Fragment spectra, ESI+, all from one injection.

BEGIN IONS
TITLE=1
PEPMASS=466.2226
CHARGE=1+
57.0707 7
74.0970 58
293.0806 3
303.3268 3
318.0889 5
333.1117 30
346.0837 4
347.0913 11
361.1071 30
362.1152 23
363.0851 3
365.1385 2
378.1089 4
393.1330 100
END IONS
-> Likely formula C27H31NO6 ([M+H]+, ion C27H32NO6+). (p = 0.89). RT 603 s.
Annotated peaks: 393.1330 = C23H21O6+ (C4H11N lost) | 362.1152 = C22H18O5+• | 333.1117 = C21H17O4+ | 74.0970 = C4H12N+ | 57.0707 = C4H9+

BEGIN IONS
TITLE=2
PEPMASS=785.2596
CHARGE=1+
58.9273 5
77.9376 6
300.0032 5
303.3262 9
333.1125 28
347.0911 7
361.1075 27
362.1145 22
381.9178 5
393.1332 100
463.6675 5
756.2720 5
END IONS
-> Ion formula probably C46H41O12+. This ion alone may not settle the call. (p = 0.54). RT 604 s.
Annotated peaks: 393.1332 = C23H21O6+ | 362.1145 = C22H18O5+• | 361.1075 = C22H17O5+ | 347.0911 = C21H15O5+ | 333.1125 = C21H17O4+

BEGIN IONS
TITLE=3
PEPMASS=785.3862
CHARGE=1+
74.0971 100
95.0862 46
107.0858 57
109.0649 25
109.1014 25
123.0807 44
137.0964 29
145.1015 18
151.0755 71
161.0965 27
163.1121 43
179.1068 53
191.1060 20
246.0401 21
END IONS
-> [M+H]+ of C41H56N2O13; a weak lead is COC1C=COC2(C)Oc3c(C)c(O)c4c(O)c(c(CN(C)CCO)c(O)c4c3C2=O)NC(=O)C(C)=CC=CC(C)C(O)C(C)C(O)C(C)C(OC(C)=O)C1C or something close to it. (p = 0.51). RT 606 s.
Annotated peaks: 246.0401 = C12H8NO5+ | 179.1068 = C11H15O2+ | 163.1121 = C11H15O+ | 161.0965 = C11H13O+ | 151.0755 = C9H11O2+ | 145.1015 = C11H13+ | 137.0964 = C9H13O+ | 123.0807 = C8H11O+ | 109.1014 = C8H13+ | 109.0649 = C7H9O+ | 107.0858 = C8H11+ | 95.0862 = C7H11+ | 74.0971 = C4H12N+

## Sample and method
Mass spectrometer: Q Exactive HF
Preparation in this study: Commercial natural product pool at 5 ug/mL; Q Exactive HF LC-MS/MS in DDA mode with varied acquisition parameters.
Method: DDA, apex trigger off
Dose: 5 ug/mL
Material: commercial natural products pool
Title: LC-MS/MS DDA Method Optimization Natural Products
Keywords: Natural compounds, Parameters, DDA
